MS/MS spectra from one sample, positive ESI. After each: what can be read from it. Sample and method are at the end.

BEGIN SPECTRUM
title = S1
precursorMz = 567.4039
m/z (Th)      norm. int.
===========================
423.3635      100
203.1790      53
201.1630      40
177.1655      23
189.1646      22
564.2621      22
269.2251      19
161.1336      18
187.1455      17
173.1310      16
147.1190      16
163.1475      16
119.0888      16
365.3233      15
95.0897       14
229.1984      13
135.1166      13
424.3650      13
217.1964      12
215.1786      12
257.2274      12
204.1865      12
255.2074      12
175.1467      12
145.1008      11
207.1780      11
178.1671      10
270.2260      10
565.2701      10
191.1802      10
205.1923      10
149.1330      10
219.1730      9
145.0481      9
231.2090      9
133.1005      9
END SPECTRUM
Best ion formula, uncertain: C36H55O5+. This scan alone may not settle the call. Estimated probability 0.82. tR 467 s.
Assigned peaks: 133.1005: C10H13+; 135.1166: C10H15+; 145.1008: C11H13+; 149.1330: C11H17+; 163.1475: C12H19+; 189.1646: C14H21+; 191.1802: C14H23+; 201.1630: C15H21+; 203.1790: C15H23+; 204.1865: C15H24+•; 215.1786: C16H23+; 257.2274: C19H29+; 423.3635: C30H47O+

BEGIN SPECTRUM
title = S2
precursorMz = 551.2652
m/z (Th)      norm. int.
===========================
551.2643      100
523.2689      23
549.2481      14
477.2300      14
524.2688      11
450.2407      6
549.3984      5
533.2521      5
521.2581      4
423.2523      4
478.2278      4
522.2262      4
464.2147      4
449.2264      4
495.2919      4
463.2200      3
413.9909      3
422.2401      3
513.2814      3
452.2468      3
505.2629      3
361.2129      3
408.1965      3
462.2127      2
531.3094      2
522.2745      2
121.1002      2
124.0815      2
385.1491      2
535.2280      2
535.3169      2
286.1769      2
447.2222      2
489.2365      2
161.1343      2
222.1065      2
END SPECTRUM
Best ion formula, uncertain: C33H35N4O4+. tR 472 s.

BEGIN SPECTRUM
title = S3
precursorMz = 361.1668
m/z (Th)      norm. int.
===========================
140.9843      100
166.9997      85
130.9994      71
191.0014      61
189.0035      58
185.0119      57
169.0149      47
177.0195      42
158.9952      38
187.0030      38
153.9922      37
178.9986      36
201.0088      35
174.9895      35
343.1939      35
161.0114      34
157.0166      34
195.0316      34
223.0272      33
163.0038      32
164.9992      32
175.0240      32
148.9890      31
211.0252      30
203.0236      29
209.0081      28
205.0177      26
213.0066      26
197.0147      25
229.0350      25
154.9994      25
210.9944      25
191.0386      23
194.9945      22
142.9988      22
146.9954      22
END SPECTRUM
Reads as metal adduct ion. Estimated probability 0.63. tR 473 s.

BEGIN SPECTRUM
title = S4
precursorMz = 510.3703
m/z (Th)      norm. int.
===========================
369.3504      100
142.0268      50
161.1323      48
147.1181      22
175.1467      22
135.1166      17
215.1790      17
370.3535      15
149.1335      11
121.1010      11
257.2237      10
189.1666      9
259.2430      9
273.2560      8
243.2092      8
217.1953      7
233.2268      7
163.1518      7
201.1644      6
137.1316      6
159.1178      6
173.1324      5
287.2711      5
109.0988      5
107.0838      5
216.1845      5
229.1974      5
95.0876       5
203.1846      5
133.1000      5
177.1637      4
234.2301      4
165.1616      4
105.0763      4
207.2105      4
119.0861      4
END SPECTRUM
[M+H]+ of C29H52NO4P; best candidate, uncertain: CC(C)CCCC(C)C1CCC2C3CC=C4CC(OP(=O)(O)OCCN)CCC4(C)C3CCC12C. Estimated probability 0.57. tR 475 s.
Ranked candidates for C29H52NO4P [M+H]+: 0.57 CC(C)CCCC(C)C1CCC2C3CC=C4CC(OP(=O)(O)OCCN)CCC4(C)C3CCC12C; 0.04 CC(C)CCCC(C)C1CCC2C3CC=C4CC(NCCOP(=O)(O)O)CCC4(C)C3CCC12C (in silico); 0.39 not listed
Assigned peaks: 121.1010: C9H13+; 135.1166: C10H15+; 137.1316: C10H17+; 142.0268: C2H9NO4P+; 149.1335: C11H17+; 159.1178: C12H15+; 161.1323: C12H17+; 173.1324: C13H17+; 177.1637: C13H21+; 201.1644: C15H21+; 215.1790: C16H23+; 217.1953: C16H25+; 233.2268: C17H29+; 259.2430: C19H31+

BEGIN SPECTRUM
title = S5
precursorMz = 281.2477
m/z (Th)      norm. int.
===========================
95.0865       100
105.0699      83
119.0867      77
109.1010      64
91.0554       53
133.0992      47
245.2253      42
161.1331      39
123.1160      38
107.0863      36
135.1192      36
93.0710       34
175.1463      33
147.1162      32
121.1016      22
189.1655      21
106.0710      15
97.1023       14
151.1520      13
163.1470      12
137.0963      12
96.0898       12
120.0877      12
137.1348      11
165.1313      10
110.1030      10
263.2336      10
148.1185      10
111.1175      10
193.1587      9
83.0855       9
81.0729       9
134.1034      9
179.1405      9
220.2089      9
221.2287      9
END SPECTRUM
The ion is C18H33O2+. This scan alone may not settle the call. tR 476 s.

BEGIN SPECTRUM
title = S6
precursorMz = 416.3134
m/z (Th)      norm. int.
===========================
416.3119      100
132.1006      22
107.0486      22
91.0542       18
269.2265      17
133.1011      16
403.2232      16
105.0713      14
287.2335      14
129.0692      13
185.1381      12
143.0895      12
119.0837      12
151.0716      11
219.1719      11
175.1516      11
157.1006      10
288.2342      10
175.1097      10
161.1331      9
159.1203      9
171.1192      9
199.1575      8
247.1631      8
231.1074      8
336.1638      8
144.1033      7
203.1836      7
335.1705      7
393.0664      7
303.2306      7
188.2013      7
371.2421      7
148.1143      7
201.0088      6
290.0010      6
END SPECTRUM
The ion is C24H43NNaO3+. This ion alone may not settle the call. tR 477 s.

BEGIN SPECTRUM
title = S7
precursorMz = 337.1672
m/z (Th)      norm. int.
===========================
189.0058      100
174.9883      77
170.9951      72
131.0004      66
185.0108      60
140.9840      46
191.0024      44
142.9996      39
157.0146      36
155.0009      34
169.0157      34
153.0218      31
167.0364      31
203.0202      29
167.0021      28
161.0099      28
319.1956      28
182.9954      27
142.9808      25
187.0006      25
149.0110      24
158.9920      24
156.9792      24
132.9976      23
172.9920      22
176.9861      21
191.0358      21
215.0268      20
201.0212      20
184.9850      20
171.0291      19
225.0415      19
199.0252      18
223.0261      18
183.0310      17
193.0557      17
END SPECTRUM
Reads as metal adduct ion. Estimated probability 0.71. tR 478 s.

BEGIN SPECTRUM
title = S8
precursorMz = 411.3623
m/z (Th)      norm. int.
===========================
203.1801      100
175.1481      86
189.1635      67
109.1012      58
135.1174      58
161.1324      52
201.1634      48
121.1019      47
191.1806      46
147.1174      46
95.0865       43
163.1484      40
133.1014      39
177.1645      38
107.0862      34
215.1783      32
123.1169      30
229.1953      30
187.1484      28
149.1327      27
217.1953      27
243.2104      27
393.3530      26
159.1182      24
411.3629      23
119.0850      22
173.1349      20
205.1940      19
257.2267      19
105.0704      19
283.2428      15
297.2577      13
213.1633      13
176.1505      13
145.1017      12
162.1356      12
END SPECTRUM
Ion C29H47O+, likely [M+H]+ of C29H46O; structure open. Estimated probability 0.83. tR 485 s.
Ranked candidates for C29H46O [M+H]+: 0.29 CC1(C)CCC2CCC3(C)C(=CCC4C5(C)CCC(=O)C(C)(C)C5CCC43C)C2C1; 0.03 CC1CCC2(C)CCC3(C)C(=CCC4C5(C)CCC(=O)C(C)C5CCC43C)C2C1C; 0.68 not listed
Assigned peaks: 95.0865: C7H11+; 105.0704: C8H9+; 107.0862: C8H11+; 109.1012: C8H13+; 119.0850: C9H11+; 121.1019: C9H13+; 123.1169: C9H15+; 133.1014: C10H13+; 135.1174: C10H15+; 145.1017: C11H13+; 147.1174: C11H15+; 149.1327: C11H17+; 161.1324: C12H17+; 163.1484: C12H19+; 175.1481: C13H19+; 177.1645: C13H21+; 187.1484: C14H19+; 189.1635: C14H21+; 201.1634: C15H21+; 203.1801: C15H23+; 213.1633: C16H21+; 217.1953: C16H25+; 229.1953: C17H25+; 243.2104: C18H27+; 257.2267: C19H29+; 283.2428: C21H31+; 297.2577: C22H33+; 393.3530: C29H45+; 411.3629: C29H47O+ (precursor)

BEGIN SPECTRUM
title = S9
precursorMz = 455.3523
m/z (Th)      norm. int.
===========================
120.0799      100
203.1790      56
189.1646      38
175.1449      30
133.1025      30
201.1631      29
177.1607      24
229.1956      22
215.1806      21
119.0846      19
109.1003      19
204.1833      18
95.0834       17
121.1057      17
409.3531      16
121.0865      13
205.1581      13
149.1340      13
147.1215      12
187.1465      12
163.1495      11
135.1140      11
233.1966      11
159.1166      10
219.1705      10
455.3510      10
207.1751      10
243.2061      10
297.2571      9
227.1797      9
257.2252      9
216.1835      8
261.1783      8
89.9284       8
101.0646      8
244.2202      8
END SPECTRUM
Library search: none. Formula: undetermined. By mass alone: 159.1166 C12H15+, 121.0865 C5H13O3+. tR 486 s.

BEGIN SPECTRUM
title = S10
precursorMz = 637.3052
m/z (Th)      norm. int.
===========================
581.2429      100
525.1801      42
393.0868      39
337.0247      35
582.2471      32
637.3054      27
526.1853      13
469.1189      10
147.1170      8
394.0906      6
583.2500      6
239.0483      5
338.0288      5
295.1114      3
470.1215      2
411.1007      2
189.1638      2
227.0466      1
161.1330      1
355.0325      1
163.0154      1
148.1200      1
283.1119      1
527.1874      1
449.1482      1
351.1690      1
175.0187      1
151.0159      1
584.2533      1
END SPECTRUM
Best ion formula, uncertain: C33H51O8P2+. Estimated probability 0.58. tR 487 s.
Ranked candidates for C33H50O8P2 [M+H]+: 0.47 CC(C)(C)c1ccc(OP2(=O)OCC3(CO2)COP(=O)(Oc2ccc(C(C)(C)C)cc2C(C)(C)C)OC3)c(C(C)(C)C)c1; 0.53 not listed
Assigned peaks: 147.1170: C11H15+; 337.0247: C11H15O8P2+; 393.0868: C15H23O8P2+; 469.1189: C21H27O8P2+; 525.1801: C25H35O8P2+; 581.2429: C29H43O8P2+; 637.3054: C33H51O8P2+ (precursor)

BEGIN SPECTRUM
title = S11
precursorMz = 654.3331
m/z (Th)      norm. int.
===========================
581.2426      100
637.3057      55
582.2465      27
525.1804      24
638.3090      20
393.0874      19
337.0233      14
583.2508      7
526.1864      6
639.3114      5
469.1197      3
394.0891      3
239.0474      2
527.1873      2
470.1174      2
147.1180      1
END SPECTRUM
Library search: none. Ranked ion formulas (unconfirmed): C42H44N3O4+ (64% of fragment height). Precursor loses NH3 to 637.3057. tR 487 s.

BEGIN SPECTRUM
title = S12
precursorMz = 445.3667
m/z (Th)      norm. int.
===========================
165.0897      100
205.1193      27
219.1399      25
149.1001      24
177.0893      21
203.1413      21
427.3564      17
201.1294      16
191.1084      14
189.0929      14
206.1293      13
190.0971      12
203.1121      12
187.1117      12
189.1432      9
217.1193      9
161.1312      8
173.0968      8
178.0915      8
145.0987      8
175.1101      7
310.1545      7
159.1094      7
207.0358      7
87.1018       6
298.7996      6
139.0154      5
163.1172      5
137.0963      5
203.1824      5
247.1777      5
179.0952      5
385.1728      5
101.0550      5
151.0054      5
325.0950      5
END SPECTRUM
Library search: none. Formula: undetermined. Precursor loses H2O to 427.3564. By mass alone: 137.0963 C9H13O+. tR 488 s.

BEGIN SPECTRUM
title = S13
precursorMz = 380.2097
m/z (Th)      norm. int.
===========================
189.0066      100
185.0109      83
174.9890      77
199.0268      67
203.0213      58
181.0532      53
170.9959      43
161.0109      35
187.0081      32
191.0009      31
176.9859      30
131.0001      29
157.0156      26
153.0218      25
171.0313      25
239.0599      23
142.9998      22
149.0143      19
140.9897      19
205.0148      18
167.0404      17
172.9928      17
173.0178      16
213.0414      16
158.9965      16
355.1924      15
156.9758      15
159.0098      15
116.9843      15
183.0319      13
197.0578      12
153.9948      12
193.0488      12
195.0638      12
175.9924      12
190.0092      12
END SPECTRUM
Reads as metal adduct ion. Estimated probability 0.60. tR 504 s.

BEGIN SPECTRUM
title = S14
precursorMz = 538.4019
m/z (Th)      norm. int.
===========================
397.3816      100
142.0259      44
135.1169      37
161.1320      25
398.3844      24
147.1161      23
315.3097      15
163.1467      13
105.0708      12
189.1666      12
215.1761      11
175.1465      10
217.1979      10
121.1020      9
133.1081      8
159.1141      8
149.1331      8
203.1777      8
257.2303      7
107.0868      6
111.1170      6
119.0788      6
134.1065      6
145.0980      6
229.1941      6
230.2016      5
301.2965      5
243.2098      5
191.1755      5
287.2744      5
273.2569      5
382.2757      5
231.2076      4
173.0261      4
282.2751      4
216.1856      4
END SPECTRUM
The ion is C31H57NO4P+. tR 515 s.

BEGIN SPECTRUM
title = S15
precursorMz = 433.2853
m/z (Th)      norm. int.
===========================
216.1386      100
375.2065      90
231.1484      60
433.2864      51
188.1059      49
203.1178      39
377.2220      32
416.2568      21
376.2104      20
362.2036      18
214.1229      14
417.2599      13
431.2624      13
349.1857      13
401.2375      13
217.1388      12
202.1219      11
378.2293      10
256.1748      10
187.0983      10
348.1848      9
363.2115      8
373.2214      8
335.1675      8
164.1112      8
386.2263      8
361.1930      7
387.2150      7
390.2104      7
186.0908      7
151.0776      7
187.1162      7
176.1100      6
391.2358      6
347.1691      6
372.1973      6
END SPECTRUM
Likely CCOc1ccc2c(c1)C(C)=CC(C)(C)N2c1cc(OCC)cc2c1NC(C)(C)C=C2C (C28H36N2O2, [M+H]+). Estimated probability 0.70. tR 517 s.
Ranked candidates for C28H36N2O2 [M+H]+: 0.70 CCOc1ccc2c(c1)C(C)=CC(C)(C)N2c1cc(OCC)cc2c1NC(C)(C)C=C2C; 0.30 not listed
Assigned peaks: 186.0908: C12H12NO+; 202.1219: C13H16NO+; 203.1178: C12H15N2O+; 214.1229: C14H16NO+; 216.1386: C14H18NO+; 231.1484: C14H19N2O+; 375.2065: C24H27N2O2+; 377.2220: C24H29N2O2+; 378.2293: C24H30N2O2+•; 433.2864: C28H37N2O2+ (precursor)

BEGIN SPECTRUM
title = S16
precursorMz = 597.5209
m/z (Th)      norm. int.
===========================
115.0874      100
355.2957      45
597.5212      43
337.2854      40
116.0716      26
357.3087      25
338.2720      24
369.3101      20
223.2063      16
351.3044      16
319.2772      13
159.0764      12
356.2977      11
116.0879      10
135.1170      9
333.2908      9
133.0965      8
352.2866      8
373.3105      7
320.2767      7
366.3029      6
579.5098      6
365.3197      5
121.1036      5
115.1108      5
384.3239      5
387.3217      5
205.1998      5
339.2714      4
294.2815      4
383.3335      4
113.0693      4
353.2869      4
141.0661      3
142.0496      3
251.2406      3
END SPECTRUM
[M+H]+ of C35H68N2O5; probably CCCCCCCCCCCCCCC(=O)OC(CCCCCCC)CCCCCCC(=O)NC(CCCN)C(=O)O or a near isomer. Class: Carboxylic acids and derivatives. This scan alone may not settle the call. Estimated probability 0.71. tR 520 s.
Ranked candidates for C35H68N2O5 [M+H]+: 0.17 CCCCCCCCCCCCCCC(=O)OC(CCCCCCC)CCCCCCC(=O)NC(CCCN)C(=O)O; 0.09 CCCCCCCCCCCCC(=O)OC(CCCCCCCC)CCCCCCCC(=O)NC(CCCN)C(=O)O; 0.04 5-amino-2-(9-decanoyloxyicosanoylamino)pentanoic acid, CCCCCCCCCCCC(CCCCCCCC(=O)NC(CCCN)C(=O)O)OC(=O)CCCCCCCCC; 0.03 5-amino-2-(9-undecanoyloxynonadecanoylamino)pentanoic acid, CCCCCCCCCCC(=O)OC(CCCCCCCCCC)CCCCCCCC(=O)NC(CCCN)C(=O)O; 0.67 not listed
Assigned peaks: 115.0874: C5H11N2O+; 116.0716: C5H10NO2+; 133.0965: C5H13N2O2+; 135.1170: C10H15+; 159.0764: C6H11N2O3+; 223.2063: C15H27O+; 337.2854: C20H37N2O2+; 355.2957: C20H39N2O3+; 369.3101: C21H41N2O3+; 387.3217: C21H43N2O4+; 579.5098: C35H67N2O4+; 597.5212: C35H69N2O5+ (precursor)

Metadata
Source: Mus musculus
Mass spectrometer: impact
Health: healthy
Method: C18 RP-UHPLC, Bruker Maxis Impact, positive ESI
Material: caecum tissue
Extract: methanol-water (1:1)
Project: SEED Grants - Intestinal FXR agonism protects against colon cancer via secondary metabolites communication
